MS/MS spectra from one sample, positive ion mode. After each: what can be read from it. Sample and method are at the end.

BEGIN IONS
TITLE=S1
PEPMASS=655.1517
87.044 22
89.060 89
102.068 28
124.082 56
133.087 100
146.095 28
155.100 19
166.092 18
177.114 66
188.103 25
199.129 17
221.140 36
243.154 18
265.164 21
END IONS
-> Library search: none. No formula scored well. Fragments with one fitting formula: 89.060 C4H9O2+, 87.044 C4H7O2+. Commonly read as 89.060 (polyethylene glycol unit), though other structures fit. RT = 4.1 min

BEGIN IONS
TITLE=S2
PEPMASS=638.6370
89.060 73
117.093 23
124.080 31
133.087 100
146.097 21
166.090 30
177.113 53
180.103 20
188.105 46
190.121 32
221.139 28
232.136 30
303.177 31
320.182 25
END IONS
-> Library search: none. No formula scored well. Fragments with one fitting formula: 146.097 C10H12N+, 89.060 C4H9O2+. Commonly read as 89.060 (polyethylene glycol unit), though other structures fit. RT = 4.1 min

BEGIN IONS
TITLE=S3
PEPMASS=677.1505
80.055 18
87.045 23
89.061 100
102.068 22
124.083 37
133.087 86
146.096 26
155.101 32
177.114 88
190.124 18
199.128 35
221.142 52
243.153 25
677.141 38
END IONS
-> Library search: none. No formula scored well. Fragments with one fitting formula: 146.096 C10H12N+, 89.061 C4H9O2+. Commonly read as 89.061 (polyethylene glycol unit), though other structures fit. RT = 4.1 min

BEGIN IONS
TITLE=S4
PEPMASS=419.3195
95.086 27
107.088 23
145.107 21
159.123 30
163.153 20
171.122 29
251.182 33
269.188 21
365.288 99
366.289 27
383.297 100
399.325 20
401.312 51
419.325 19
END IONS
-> The ion is C26H43O4+. A better scan would help confirm this. Some main peaks are unassigned, so the spectrum may be mixed. RT = 4.1 min

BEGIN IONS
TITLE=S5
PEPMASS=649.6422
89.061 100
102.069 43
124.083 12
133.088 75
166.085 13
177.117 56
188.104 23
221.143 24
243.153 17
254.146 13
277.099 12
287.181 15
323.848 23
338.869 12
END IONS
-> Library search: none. No formula scored well. Fragments with one fitting formula: 89.061 C4H9O2+. Commonly read as 89.061 (polyethylene glycol unit), though other structures fit. RT = 4.1 min

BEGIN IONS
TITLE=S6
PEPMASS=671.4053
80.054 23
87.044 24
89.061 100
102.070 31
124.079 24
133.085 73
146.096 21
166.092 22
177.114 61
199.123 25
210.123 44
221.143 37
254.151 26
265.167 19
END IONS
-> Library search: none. No formula scored well. Fragments with one fitting formula: 146.096 C10H12N+, 89.061 C4H9O2+, 87.044 C4H7O2+. Commonly read as 89.061 (polyethylene glycol unit), though other structures fit. RT = 4.1 min

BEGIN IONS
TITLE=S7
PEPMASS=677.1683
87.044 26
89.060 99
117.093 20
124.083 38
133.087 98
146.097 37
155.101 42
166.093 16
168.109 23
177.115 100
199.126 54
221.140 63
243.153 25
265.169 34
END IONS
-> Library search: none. No formula scored well. Fragments with one fitting formula: 146.097 C10H12N+, 89.060 C4H9O2+, 87.044 C4H7O2+. Commonly read as 89.060 (polyethylene glycol unit), though other structures fit. RT = 4.1 min

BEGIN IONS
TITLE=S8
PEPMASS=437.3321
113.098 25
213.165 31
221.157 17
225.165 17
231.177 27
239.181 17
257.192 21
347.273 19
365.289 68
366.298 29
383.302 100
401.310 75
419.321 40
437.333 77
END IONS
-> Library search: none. No formula scored well. Neutral losses: H2O to 419.321, 2 H2O to 401.310. RT = 4.1 min

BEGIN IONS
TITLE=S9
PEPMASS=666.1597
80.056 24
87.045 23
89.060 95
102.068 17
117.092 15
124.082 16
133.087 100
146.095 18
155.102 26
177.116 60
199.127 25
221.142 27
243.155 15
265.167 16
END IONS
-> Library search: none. No formula scored well. Fragments with one fitting formula: 89.060 C4H9O2+, 87.045 C4H7O2+. Commonly read as 89.060 (polyethylene glycol unit), though other structures fit. RT = 4.1 min

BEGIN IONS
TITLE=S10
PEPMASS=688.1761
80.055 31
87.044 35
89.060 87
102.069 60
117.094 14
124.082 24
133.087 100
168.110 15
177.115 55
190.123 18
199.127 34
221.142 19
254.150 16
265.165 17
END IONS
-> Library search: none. No formula scored well. Fragments with one fitting formula: 89.060 C4H9O2+, 87.044 C4H7O2+. Commonly read as 89.060 (polyethylene glycol unit), though other structures fit. RT = 4.1 min

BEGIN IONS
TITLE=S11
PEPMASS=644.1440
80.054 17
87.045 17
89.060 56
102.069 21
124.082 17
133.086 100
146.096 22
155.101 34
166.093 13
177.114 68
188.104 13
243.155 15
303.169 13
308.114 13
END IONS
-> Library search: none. No formula scored well. Fragments with one fitting formula: 89.060 C4H9O2+, 87.045 C4H7O2+. Commonly read as 89.060 (polyethylene glycol unit), though other structures fit. RT = 4.1 min

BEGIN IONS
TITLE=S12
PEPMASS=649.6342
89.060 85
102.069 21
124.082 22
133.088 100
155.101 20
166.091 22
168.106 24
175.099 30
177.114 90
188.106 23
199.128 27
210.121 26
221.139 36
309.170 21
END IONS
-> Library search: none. No formula scored well. Fragments with one fitting formula: 89.060 C4H9O2+. Commonly read as 89.060 (polyethylene glycol unit), though other structures fit. RT = 4.1 min

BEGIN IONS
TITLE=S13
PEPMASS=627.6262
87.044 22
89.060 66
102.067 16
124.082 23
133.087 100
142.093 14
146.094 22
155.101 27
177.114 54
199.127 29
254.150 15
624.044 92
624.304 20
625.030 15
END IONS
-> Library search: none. No formula scored well. Fragments with one fitting formula: 89.060 C4H9O2+, 87.044 C4H7O2+. Commonly read as 89.060 (polyethylene glycol unit), though other structures fit. RT = 4.1 min

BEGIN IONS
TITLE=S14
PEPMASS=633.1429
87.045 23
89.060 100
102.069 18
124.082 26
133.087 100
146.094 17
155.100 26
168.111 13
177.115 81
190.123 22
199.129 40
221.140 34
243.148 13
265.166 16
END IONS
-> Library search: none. No formula scored well. Fragments with one fitting formula: 89.060 C4H9O2+, 87.045 C4H7O2+. Commonly read as 89.060 (polyethylene glycol unit), though other structures fit. RT = 4.1 min

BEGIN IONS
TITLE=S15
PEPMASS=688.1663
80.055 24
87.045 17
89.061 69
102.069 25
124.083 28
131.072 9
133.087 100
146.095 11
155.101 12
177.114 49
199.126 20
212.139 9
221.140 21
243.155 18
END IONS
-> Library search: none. No formula scored well. Fragments with one fitting formula: 89.061 C4H9O2+, 87.045 C4H7O2+. Commonly read as 89.061 (polyethylene glycol unit), though other structures fit. RT = 4.1 min

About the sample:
Sample origin: Homo sapiens
Instrument: impact
Preparation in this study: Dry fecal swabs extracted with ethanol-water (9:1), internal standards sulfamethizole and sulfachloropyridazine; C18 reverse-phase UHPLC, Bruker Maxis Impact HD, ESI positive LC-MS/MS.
This injection: clinical group: healthy; time: day 6; extract: ethanol-water (9:1); method: C18 reverse phase, ESI positive, Maxis Impact HD; material: feces
Data set: Malawi Legume Study
MassIVE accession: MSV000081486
